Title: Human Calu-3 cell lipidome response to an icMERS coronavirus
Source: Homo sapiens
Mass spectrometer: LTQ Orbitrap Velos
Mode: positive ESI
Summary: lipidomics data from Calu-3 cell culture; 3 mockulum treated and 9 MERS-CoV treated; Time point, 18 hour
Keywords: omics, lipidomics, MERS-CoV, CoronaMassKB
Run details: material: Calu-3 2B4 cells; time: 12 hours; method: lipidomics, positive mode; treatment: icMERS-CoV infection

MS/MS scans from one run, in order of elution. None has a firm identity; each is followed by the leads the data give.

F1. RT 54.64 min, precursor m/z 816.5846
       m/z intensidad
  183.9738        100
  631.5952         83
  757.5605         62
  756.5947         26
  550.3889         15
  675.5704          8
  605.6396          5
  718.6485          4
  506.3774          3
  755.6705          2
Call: A weak lead: PC O-38:5, C46H84NO7P, [M+Na]+. Another ion of the same compound would help confirm this. Confidence 0.55.

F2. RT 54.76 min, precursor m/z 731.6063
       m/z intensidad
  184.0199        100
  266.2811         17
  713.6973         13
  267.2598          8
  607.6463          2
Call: Composition C41H84N2O6P+; not identified further. This scan alone may not settle the call.

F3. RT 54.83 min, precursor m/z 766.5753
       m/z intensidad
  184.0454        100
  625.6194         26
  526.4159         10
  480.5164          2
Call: Ion formula probably C44H81NO7P+. This scan alone may not settle the call.

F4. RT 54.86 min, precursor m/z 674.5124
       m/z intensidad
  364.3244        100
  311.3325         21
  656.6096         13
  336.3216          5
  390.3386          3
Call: Ion formula probably C37H73NO7P+. Confidence 0.57.

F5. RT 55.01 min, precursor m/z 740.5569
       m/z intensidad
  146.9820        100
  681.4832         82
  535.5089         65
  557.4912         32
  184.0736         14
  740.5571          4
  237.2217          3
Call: A weak lead: PC O-32:1, C40H80NO7P, [M+Na]+. Confidence 0.55.

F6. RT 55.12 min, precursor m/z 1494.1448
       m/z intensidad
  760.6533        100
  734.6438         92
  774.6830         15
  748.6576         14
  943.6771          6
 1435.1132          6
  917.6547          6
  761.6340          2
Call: Ion formula probably C80H164N2NaO16P2+. Another ion of the same compound would help confirm this. Some main peaks are unassigned, so the spectrum may be mixed.

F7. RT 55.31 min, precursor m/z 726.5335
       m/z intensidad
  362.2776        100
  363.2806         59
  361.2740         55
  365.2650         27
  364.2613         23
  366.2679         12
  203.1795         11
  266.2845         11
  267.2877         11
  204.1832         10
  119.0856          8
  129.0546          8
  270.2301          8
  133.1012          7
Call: Ion formula probably C41H75NO7P+. The selected precursor is its M+2 isotope peak. Confidence 0.76.

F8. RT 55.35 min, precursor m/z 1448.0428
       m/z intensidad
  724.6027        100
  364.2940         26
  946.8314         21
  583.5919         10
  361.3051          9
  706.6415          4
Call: Ion formula probably C82H149N2O14P2+. Another ion of the same compound would help confirm this. Some main peaks are unassigned, so the spectrum may be mixed.

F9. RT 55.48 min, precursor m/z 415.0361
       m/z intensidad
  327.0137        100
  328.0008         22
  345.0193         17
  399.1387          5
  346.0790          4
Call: Likely inorganic or metal-containing ion. This scan alone may not settle the call. Confidence 0.78.

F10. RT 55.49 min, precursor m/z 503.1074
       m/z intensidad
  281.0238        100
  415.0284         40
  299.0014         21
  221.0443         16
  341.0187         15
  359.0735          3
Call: Likely siloxane background ion. This scan alone may not settle the call. Confidence 0.93.

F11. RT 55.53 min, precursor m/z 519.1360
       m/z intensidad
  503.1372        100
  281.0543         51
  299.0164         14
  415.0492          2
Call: Likely siloxane background ion. This scan alone may not settle the call. Confidence 0.93.

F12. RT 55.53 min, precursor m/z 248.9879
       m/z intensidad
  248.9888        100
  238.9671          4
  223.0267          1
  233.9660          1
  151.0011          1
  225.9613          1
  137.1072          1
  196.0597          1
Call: Likely inorganic or metal-containing ion. This scan alone may not settle the call. Confidence 0.78.

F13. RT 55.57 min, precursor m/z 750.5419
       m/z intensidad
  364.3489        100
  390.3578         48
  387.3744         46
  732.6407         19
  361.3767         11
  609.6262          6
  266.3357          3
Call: Composition C43H77NO7P+; not identified further. This scan alone may not settle the call. Some main peaks are unassigned, so the spectrum may be mixed.

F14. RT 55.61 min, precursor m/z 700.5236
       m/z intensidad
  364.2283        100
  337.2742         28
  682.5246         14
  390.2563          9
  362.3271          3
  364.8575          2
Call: Ion formula probably C39H75NO7P+. This scan alone may not settle the call. Confidence 0.65.

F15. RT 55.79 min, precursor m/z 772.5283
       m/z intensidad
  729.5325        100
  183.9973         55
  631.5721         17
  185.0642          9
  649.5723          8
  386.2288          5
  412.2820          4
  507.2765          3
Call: Ion formula probably C43H76NNaO7P+. This scan alone may not settle the call. Some main peaks are unassigned, so the spectrum may be mixed.

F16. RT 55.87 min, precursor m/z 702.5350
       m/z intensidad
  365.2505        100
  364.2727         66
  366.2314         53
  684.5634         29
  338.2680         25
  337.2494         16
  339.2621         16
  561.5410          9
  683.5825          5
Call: Ion formula probably C39H75NO7P+. The selected precursor is its M+2 isotope peak. Confidence 0.74.

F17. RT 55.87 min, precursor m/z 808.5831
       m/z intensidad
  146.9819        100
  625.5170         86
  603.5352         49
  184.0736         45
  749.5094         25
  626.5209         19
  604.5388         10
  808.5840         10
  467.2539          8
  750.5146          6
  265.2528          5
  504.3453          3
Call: Assigned ions: 749.5094 C41H75NaO8P+, 467.2539 C23H41NaO6P+, 146.9819 C2H5NaO4P+. Composition C44H84NNaO8P+; not identified further. Likely class: Glycerophospholipids. Confidence 0.95.

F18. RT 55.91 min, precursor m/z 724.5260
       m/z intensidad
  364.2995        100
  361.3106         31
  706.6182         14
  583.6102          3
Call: Fragments: 364.2995 C26H38N+, 361.3106 C24H41O2+. Ion formula probably C41H75NO7P+. Confidence 0.72.

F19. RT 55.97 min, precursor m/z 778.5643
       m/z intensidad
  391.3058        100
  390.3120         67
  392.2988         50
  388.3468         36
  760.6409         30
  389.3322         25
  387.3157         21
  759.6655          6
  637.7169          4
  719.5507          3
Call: Ion formula probably C45H79NO7P+. The selected precursor is its M+2 isotope peak.

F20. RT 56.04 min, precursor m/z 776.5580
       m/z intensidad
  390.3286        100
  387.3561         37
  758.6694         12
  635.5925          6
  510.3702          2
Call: A weak lead: PE O-40:7, C45H78NO7P, [M+H]+. This scan alone may not settle the call. Confidence 0.66.

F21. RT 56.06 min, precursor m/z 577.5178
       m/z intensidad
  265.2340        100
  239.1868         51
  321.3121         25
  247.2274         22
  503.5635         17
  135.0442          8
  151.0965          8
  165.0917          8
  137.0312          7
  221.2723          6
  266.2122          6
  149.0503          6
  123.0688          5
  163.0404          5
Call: Composition C37H69O4+; not identified further. This scan alone may not settle the call.

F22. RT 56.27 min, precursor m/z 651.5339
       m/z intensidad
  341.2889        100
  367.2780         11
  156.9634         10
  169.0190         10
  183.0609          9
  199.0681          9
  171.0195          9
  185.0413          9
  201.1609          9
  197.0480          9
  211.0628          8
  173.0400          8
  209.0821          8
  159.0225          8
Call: Composition C43H71O4+; not identified further. This scan alone may not settle the call. Some main peaks are unassigned, so the spectrum may be mixed.

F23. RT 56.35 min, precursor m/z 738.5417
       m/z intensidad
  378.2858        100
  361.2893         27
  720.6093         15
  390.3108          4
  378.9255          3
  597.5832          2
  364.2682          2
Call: Composition C42H77NO7P+; not identified further. This scan alone may not settle the call.

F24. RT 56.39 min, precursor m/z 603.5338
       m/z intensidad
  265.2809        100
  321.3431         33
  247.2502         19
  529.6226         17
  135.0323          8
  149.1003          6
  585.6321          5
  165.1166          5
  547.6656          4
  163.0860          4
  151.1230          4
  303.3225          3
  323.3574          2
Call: Composition C39H71O4+; not identified further. This scan alone may not settle the call.

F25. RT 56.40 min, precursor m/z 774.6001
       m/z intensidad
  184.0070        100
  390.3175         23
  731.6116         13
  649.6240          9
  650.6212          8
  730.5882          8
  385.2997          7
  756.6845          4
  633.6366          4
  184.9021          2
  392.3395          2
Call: Ion formula probably C43H85NO8P+. This scan alone may not settle the call. Confidence 0.70.

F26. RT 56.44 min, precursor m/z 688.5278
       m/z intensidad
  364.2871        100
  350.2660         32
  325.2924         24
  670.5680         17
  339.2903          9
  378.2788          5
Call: Composition C38H75NO7P+; not identified further. This scan alone may not settle the call.

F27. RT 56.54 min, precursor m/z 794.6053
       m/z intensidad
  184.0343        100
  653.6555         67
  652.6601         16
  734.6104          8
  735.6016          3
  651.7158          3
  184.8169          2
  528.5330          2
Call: Ion formula probably C46H85NO7P+. This scan alone may not settle the call. Some main peaks are unassigned, so the spectrum may be mixed.

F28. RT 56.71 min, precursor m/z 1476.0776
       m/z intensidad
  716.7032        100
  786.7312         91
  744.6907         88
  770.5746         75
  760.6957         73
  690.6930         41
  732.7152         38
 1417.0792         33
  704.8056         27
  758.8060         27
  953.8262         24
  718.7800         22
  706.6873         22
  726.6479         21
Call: Ion formula probably C84H153N2O14P2+. Another ion of the same compound would help confirm this. Some main peaks are unassigned, so the spectrum may be mixed.

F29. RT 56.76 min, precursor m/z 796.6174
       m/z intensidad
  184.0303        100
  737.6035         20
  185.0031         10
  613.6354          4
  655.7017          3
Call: Ion formula probably C46H87NO7P+. This scan alone may not settle the call. Confidence 0.63.
